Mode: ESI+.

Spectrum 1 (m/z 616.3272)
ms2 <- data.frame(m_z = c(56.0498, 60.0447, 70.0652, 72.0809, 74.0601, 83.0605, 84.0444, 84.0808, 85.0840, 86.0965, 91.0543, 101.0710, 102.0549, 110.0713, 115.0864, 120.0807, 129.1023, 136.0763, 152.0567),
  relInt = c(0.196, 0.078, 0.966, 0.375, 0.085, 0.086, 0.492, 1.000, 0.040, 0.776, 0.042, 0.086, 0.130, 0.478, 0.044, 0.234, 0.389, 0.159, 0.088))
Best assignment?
Best ion formula, uncertain: C26H46N7O10+. Estimated probability 0.65. Retention 6.1 min.
Peak assignments: m/z 152.0567 C5H6N5O+; m/z 136.0763 C8H10NO+; m/z 129.1023 C6H13N2O+; m/z 120.0807 C8H10N+; m/z 115.0864 C5H11N2O+; m/z 110.0713 C5H8N3+; m/z 102.0549 C4H8NO2+; m/z 101.0710 C4H9N2O+; m/z 91.0543 C7H7+; m/z 86.0965 C5H12N+; m/z 84.0808 C5H10N+; m/z 84.0444 C4H6NO+; m/z 83.0605 C4H7N2+; m/z 74.0601 C3H8NO+; m/z 72.0809 C4H10N+; m/z 70.0652 C4H8N+; m/z 60.0447 C2H6NO+; m/z 56.0498 C3H6N+

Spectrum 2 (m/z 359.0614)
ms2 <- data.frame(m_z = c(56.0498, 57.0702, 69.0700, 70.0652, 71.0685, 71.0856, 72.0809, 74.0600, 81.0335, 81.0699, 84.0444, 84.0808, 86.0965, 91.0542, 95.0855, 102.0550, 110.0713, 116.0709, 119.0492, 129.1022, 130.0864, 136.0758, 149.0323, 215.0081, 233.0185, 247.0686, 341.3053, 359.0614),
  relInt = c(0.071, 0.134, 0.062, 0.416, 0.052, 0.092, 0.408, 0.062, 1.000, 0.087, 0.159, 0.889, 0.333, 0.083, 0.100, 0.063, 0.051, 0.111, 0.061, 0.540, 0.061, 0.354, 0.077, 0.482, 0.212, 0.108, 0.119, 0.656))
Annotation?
[M+Na]+ of C11H17N2O8P; a weak lead is COP(=O)(O)OCC1OC(n2cc(C)c(=O)[nH]c2=O)CC1O or something close to it. Estimated probability 0.52. Retention 1.6 min.
Possible structures for C11H17N2O8P [M+Na]+ (probability): 20% COP(=O)(O)OCC1OC(n2cc(C)c(=O)[nH]c2=O)CC1O; 8% Cc1cn(C2CC(O)C(COCP(=O)(O)O)O2)c(=O)[nH]c1=O; 4% Cc1cn(C2CC(O)C(C)(OCP(=O)(O)O)O2)c(=O)[nH]c1=O; 68% none of these
Peak assignments: m/z 359.0614 C11H17N2NaO8P+ precursor; m/z 149.0323 C5H6N2NaO2+; m/z 136.0758 C8H10NO+; m/z 130.0864 C6H12NO2+; m/z 129.1022 C6H13N2O+; m/z 119.0492 C8H7O+; m/z 116.0709 C5H10NO2+; m/z 102.0550 C4H8NO2+; m/z 95.0855 C7H11+; m/z 91.0542 C7H7+; m/z 86.0965 C5H12N+; m/z 84.0808 C5H10N+; m/z 84.0444 C4H6NO+; m/z 81.0699 C6H9+; m/z 81.0335 C5H5O+; m/z 74.0600 C3H8NO+; m/z 72.0809 C4H10N+; m/z 71.0856 C5H11+; m/z 70.0652 C4H8N+; m/z 69.0700 C5H9+; m/z 57.0702 C4H9+; m/z 56.0498 C3H6N+

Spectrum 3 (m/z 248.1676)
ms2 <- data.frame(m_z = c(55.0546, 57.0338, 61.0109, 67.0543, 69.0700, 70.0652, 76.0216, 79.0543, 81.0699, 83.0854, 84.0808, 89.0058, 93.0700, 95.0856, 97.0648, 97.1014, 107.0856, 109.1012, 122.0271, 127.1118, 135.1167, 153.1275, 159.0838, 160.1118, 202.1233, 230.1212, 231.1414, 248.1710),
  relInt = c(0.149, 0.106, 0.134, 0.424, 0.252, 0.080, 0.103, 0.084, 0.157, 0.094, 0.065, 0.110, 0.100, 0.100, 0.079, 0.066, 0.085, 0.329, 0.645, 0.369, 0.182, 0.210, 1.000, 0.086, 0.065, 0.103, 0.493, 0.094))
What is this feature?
Best ion formula, uncertain: C12H26NO2S+. This scan alone may not settle the call. Estimated probability 0.90. Retention 2.5 min.
Peak assignments: m/z 231.1414 C12H23O2S+ (NH3 lost); m/z 159.0838 C8H15OS+ (C4H11NO lost); m/z 153.1275 C10H17O+ (C2H9NOS lost); m/z 135.1167 C10H15+ (C2H11NO2S lost); m/z 127.1118 C8H15O+ (C4H11NOS lost); m/z 122.0271 C3H8NO2S+ (C9H18 lost); m/z 109.1012 C8H13+ (C4H13NO2S lost); m/z 107.0856 C8H11+ (C4H15NO2S lost); m/z 97.1014 C7H13+ (C5H13NO2S lost); m/z 97.0648 C6H9O+ (C6H17NOS lost); m/z 95.0856 C7H11+ (C5H15NO2S lost); m/z 93.0700 C7H9+ (C5H17NO2S lost); m/z 89.0058 C3H5OS+ (C9H21NO lost); m/z 84.0808 C5H10N+ (C7H16O2S lost); m/z 83.0854 C6H11+ (C6H15NO2S lost); m/z 81.0699 C6H9+ (C6H17NO2S lost); m/z 79.0543 C6H7+ (C6H19NO2S lost); m/z 76.0216 C2H6NS+ (C10H20O2 lost); m/z 70.0652 C4H8N+ (C8H18O2S lost); m/z 69.0700 C5H9+ (C7H17NO2S lost); m/z 67.0543 C5H7+ (C7H19NO2S lost); m/z 61.0109 C2H5S+ (C10H21NO2 lost); m/z 57.0338 C3H5O+ (C9H21NOS lost); m/z 55.0546 C4H7+ (C8H19NO2S lost)

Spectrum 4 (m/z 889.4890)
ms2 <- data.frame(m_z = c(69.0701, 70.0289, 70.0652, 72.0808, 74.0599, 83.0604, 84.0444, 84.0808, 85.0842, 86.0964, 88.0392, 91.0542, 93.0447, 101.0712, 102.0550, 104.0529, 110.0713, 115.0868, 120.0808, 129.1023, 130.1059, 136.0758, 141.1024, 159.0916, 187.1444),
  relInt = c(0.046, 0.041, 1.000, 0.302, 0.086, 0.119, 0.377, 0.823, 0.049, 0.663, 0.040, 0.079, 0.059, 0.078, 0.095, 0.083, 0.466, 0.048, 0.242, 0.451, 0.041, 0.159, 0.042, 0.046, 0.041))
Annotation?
By mass alone: 136.0758 C8H10NO+, 129.1023 C6H13N2O+, 120.0808 C8H10N+, 110.0713 C5H8N3+, 102.0550 C4H8NO2+, 101.0712 C4H9N2O+, 93.0447 C5H5N2+, 91.0542 C7H7+, 86.0964 C5H12N+, 84.0808 C5H10N+, 84.0444 C4H6NO+, 83.0604 C4H7N2+, 74.0599 C3H8NO+, 72.0808 C4H10N+, 70.0652 C4H8N+. Commonly read as 136.0758 (tyrosine immonium), 120.0808 (phenylalanine immonium), 110.0713 (histidine immonium), though other structures fit. Retention 6.1 min.

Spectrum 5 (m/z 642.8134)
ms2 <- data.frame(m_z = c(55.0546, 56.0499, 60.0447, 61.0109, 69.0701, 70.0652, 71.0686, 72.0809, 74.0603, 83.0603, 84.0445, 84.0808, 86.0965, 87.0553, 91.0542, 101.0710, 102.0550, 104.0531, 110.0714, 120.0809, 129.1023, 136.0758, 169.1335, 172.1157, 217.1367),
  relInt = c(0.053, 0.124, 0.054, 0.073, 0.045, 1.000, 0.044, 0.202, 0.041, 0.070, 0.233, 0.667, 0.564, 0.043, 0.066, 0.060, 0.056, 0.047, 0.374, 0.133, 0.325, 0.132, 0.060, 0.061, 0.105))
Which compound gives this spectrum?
By mass alone: 169.1335 C9H17N2O+, 136.0758 C8H10NO+, 129.1023 C6H13N2O+, 120.0809 C8H10N+, 110.0714 C5H8N3+, 102.0550 C4H8NO2+, 101.0710 C4H9N2O+, 91.0542 C7H7+, 86.0965 C5H12N+, 84.0808 C5H10N+, 84.0445 C4H6NO+, 83.0603 C4H7N2+, 72.0809 C4H10N+, 70.0652 C4H8N+, 60.0447 C2H6NO+, 56.0499 C3H6N+, 55.0546 C4H7+. Commonly read as 110.0714 (histidine immonium), 86.0965 (leucine or isoleucine immonium), 84.0808 (lysine or pipecolate immonium), though other structures fit. Retention 6.0 min.

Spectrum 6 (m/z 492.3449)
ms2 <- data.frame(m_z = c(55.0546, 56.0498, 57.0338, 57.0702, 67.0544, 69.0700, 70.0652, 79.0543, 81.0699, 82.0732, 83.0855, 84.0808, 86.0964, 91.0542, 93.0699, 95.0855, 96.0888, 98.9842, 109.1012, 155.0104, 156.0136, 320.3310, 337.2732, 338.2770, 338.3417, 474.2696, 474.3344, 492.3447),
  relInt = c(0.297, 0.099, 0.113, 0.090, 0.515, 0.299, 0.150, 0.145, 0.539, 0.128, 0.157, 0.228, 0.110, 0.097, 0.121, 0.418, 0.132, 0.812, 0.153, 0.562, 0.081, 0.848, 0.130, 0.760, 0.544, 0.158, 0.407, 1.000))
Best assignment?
Likely the lipid LPE O-20:2 (C25H50NO6P, [M+H]+). Estimated probability 0.85. Retention 3.1 min.
Peak assignments: m/z 492.3447 C25H51NO6P+ precursor; m/z 474.3344 C25H49NO5P+ (H2O lost); m/z 338.3417 C22H44NO+ (C3H7O5P lost); m/z 337.2732 C21H37O3+ (C4H14NO3P lost); m/z 320.3310 C22H42N+ (C3H9O6P lost); m/z 155.0104 C3H8O5P+; m/z 109.1012 C8H13+; m/z 98.9842 H4O4P+; m/z 95.0855 C7H11+; m/z 93.0699 C7H9+; m/z 91.0542 C7H7+; m/z 86.0964 C5H12N+; m/z 84.0808 C5H10N+; m/z 83.0855 C6H11+; m/z 81.0699 C6H9+; m/z 79.0543 C6H7+; m/z 70.0652 C4H8N+; m/z 69.0700 C5H9+; m/z 67.0544 C5H7+; m/z 57.0702 C4H9+; m/z 57.0338 C3H5O+; m/z 56.0498 C3H6N+; m/z 55.0546 C4H7+

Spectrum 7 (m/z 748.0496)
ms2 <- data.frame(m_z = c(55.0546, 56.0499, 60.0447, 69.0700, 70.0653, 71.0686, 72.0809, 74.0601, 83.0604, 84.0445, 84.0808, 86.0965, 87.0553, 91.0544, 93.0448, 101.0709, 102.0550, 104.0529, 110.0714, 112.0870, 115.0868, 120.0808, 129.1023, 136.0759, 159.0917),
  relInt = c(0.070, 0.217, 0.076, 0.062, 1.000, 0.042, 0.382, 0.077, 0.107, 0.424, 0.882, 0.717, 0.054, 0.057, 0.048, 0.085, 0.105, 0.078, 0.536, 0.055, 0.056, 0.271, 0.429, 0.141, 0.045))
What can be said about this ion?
By mass alone: 136.0759 C8H10NO+, 129.1023 C6H13N2O+, 120.0808 C8H10N+, 115.0868 C5H11N2O+, 112.0870 C5H10N3+, 110.0714 C5H8N3+, 102.0550 C4H8NO2+, 101.0709 C4H9N2O+, 91.0544 C7H7+, 87.0553 C3H7N2O+, 86.0965 C5H12N+, 84.0808 C5H10N+, 84.0445 C4H6NO+, 83.0604 C4H7N2+, 74.0601 C3H8NO+, 72.0809 C4H10N+, 70.0653 C4H8N+, 69.0700 C5H9+, 60.0447 C2H6NO+, 56.0499 C3H6N+, 55.0546 C4H7+. Commonly read as 120.0808 (phenylalanine immonium), 110.0714 (histidine immonium), 86.0965 (leucine or isoleucine immonium), though other structures fit. Retention 6.1 min.

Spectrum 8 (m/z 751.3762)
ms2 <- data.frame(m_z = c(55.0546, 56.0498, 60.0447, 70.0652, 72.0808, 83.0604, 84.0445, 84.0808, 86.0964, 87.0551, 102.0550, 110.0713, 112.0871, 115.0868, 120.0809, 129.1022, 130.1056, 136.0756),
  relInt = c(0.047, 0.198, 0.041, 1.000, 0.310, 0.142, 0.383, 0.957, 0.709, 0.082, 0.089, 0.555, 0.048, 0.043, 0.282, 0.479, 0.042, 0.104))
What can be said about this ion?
Tentative formulas, best first: C36H55N4O13+ 0.12. By mass alone: 136.0756 C8H10NO+, 129.1022 C6H13N2O+, 120.0809 C8H10N+, 110.0713 C5H8N3+, 102.0550 C4H8NO2+, 87.0551 C3H7N2O+, 86.0964 C5H12N+, 84.0808 C5H10N+, 84.0445 C4H6NO+, 83.0604 C4H7N2+, 72.0808 C4H10N+, 70.0652 C4H8N+, 56.0498 C3H6N+. Commonly read as 120.0809 (phenylalanine immonium), 110.0713 (histidine immonium), 86.0964 (leucine or isoleucine immonium), though other structures fit. Retention 6.2 min.

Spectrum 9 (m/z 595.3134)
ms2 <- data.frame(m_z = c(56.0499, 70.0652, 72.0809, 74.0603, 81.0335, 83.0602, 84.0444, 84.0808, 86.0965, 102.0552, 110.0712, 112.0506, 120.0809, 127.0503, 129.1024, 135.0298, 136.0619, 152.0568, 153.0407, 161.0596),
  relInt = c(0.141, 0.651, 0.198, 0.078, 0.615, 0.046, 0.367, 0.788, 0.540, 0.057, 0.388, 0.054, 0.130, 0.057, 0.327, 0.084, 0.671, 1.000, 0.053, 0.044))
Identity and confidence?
By mass alone: 136.0619 C5H6N5+, 135.0298 C5H3N4O+, 129.1024 C6H13N2O+, 127.0503 C5H7N2O2+, 120.0809 C8H10N+, 112.0506 C4H6N3O+, 110.0712 C5H8N3+, 102.0552 C4H8NO2+, 86.0965 C5H12N+, 84.0808 C5H10N+, 84.0444 C4H6NO+, 81.0335 C5H5O+, 74.0603 C3H8NO+, 72.0809 C4H10N+, 70.0652 C4H8N+, 56.0499 C3H6N+. Commonly read as 136.0619 (protonated adenine), 110.0712 (histidine immonium), 86.0965 (leucine or isoleucine immonium), though other structures fit. Retention 6.2 min.

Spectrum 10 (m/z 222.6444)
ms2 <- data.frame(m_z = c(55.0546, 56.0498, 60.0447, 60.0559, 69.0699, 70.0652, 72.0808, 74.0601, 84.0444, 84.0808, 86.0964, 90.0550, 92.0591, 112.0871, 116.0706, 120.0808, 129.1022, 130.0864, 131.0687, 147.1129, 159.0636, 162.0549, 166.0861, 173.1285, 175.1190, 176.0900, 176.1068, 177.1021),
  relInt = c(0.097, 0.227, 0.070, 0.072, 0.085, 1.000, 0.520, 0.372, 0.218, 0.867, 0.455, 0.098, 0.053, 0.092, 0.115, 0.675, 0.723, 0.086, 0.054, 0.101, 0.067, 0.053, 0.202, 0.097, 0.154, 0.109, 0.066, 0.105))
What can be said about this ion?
Not annotated. Retention 0.8 min.

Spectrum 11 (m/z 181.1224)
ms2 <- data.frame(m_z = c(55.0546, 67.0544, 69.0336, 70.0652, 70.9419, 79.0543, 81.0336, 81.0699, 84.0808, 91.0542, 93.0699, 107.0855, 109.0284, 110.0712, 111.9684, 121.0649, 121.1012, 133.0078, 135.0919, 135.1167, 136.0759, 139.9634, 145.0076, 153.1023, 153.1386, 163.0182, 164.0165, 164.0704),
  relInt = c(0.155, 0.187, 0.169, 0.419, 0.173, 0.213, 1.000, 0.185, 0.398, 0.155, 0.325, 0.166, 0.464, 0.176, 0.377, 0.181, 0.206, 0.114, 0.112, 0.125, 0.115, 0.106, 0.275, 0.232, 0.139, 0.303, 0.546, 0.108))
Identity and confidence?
Neutral losses: CH2O2 to 135.1167, C2H4O2 to 121.1012. By mass alone: 153.1023 C8H13N2O+, 136.0759 C8H10NO+, 135.1167 C10H15+, 135.0919 C8H11N2+, 121.1012 C9H13+, 121.0649 C8H9O+, 110.0712 C5H8N3+, 109.0284 C6H5O2+, 107.0855 C8H11+, 93.0699 C7H9+, 91.0542 C7H7+, 81.0699 C6H9+, 81.0336 C5H5O+, 79.0543 C6H7+, 69.0336 C4H5O+, 67.0544 C5H7+, 55.0546 C4H7+. Commonly read as 110.0712 (histidine immonium), 91.0542 (benzyl or tropylium), though other structures fit. Retention 1.7 min.

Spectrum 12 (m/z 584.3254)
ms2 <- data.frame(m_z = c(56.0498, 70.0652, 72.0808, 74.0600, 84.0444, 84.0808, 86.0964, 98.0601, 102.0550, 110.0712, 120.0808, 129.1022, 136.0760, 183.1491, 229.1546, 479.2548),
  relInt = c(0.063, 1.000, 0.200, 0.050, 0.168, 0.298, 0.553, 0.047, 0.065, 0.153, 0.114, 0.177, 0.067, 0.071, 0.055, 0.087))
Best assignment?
By mass alone: 136.0760 C8H10NO+, 129.1022 C6H13N2O+, 120.0808 C8H10N+, 110.0712 C5H8N3+, 102.0550 C4H8NO2+, 86.0964 C5H12N+, 84.0808 C5H10N+, 84.0444 C4H6NO+, 72.0808 C4H10N+, 70.0652 C4H8N+, 56.0498 C3H6N+. Commonly read as 110.0712 (histidine immonium), 86.0964 (leucine or isoleucine immonium), 84.0808 (lysine or pipecolate immonium), though other structures fit. Retention 2.5 min.

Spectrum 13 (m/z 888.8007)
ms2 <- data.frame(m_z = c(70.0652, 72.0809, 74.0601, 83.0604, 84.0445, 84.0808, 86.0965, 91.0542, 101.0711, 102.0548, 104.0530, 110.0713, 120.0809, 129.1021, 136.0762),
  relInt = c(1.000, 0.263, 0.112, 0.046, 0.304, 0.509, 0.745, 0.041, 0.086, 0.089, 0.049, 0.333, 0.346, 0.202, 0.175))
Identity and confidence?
By mass alone: 136.0762 C8H10NO+, 129.1021 C6H13N2O+, 120.0809 C8H10N+, 110.0713 C5H8N3+, 102.0548 C4H8NO2+, 101.0711 C4H9N2O+, 86.0965 C5H12N+, 84.0808 C5H10N+, 84.0445 C4H6NO+, 74.0601 C3H8NO+, 72.0809 C4H10N+, 70.0652 C4H8N+. Commonly read as 136.0762 (tyrosine immonium), 120.0809 (phenylalanine immonium), 110.0713 (histidine immonium), though other structures fit. Retention 5.9 min.

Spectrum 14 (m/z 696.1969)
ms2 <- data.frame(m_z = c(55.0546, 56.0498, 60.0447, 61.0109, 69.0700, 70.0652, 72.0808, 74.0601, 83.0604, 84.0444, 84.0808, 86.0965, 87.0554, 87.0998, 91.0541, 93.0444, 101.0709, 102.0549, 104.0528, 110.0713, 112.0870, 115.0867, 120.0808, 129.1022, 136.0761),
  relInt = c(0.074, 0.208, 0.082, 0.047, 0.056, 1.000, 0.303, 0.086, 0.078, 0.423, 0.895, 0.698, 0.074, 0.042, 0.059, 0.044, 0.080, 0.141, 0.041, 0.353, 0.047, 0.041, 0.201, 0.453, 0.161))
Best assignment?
By mass alone: 136.0761 C8H10NO+, 129.1022 C6H13N2O+, 120.0808 C8H10N+, 110.0713 C5H8N3+, 102.0549 C4H8NO2+, 101.0709 C4H9N2O+, 91.0541 C7H7+, 87.0554 C3H7N2O+, 86.0965 C5H12N+, 84.0808 C5H10N+, 84.0444 C4H6NO+, 83.0604 C4H7N2+, 74.0601 C3H8NO+, 72.0808 C4H10N+, 70.0652 C4H8N+, 69.0700 C5H9+, 60.0447 C2H6NO+, 56.0498 C3H6N+, 55.0546 C4H7+. Commonly read as 136.0761 (tyrosine immonium), 120.0808 (phenylalanine immonium), 110.0713 (histidine immonium), though other structures fit. Retention 6.1 min.

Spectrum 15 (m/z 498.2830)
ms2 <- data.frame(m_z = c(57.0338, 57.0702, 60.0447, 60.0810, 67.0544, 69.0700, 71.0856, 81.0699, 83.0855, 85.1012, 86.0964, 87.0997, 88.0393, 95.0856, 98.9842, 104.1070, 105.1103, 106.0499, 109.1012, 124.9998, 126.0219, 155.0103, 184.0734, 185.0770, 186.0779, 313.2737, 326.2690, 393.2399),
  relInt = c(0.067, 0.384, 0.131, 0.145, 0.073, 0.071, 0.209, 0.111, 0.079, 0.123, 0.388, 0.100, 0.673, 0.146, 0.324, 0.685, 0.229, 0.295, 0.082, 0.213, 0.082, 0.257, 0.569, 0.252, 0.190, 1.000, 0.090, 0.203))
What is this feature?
A weak lead: LPS 16:0, C22H44NO9P, [M+H]+. Estimated probability 0.56. Retention 3.4 min.
Peak assignments: m/z 393.2399 C19H38O6P+ (C3H7NO3 lost); m/z 326.2690 C19H36NO3+ (C3H9O6P lost); m/z 313.2737 C19H37O3+ (C3H8NO6P lost); m/z 184.0734 C5H15NO4P+; m/z 155.0103 C3H8O5P+; m/z 124.9998 C2H6O4P+; m/z 109.1012 C8H13+; m/z 106.0499 C3H8NO3+; m/z 104.1070 C5H14NO+; m/z 98.9842 H4O4P+; m/z 95.0856 C7H11+; m/z 88.0393 C3H6NO2+; m/z 86.0964 C5H12N+; m/z 85.1012 C6H13+; m/z 83.0855 C6H11+; m/z 81.0699 C6H9+; m/z 71.0856 C5H11+; m/z 69.0700 C5H9+; m/z 67.0544 C5H7+; m/z 60.0810 C3H10N+; m/z 60.0447 C2H6NO+; m/z 57.0702 C4H9+; m/z 57.0338 C3H5O+

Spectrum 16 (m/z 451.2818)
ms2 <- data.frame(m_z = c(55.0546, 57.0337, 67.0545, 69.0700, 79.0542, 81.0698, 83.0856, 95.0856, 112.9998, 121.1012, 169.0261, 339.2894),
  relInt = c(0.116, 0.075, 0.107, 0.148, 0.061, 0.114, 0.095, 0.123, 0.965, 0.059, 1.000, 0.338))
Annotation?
[M+H]+ of C22H43O7P; a weak lead is CCCCCCCCC=CCCCCCCCC(=O)OCC(O)COP(=O)(O)OC or something close to it. Estimated probability 0.52. Retention 4.8 min.
Possible structures for C22H43O7P [M+H]+ (probability): 31% CCCCCCCCC=CCCCCCCCC(=O)OCC(O)COP(=O)(O)OC; 7% CCCCCCCCC=CCCCCCCCC(=O)OC(CO)COP(=O)(O)OC; 62% none of these
Peak assignments: m/z 339.2894 C21H39O3+ (CH5O4P lost); m/z 169.0261 C4H10O5P+; m/z 121.1012 C9H13+; m/z 112.9998 CH6O4P+; m/z 95.0856 C7H11+; m/z 83.0856 C6H11+; m/z 81.0698 C6H9+; m/z 79.0542 C6H7+; m/z 69.0700 C5H9+; m/z 67.0545 C5H7+; m/z 57.0337 C3H5O+; m/z 55.0546 C4H7+

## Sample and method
Organism or sample type: Mus musculus
MS platform: Q Exactive
Treatment: Trypanosoma cruzi infection
Health: Chagas disease
Material: small intestine tissue
Distance from anus: 35 cm
Method: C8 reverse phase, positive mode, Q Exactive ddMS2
Setting: jejunum
Time: 89 days post infection
Study: Mice GIMap Small-Intestine Positive
Accession: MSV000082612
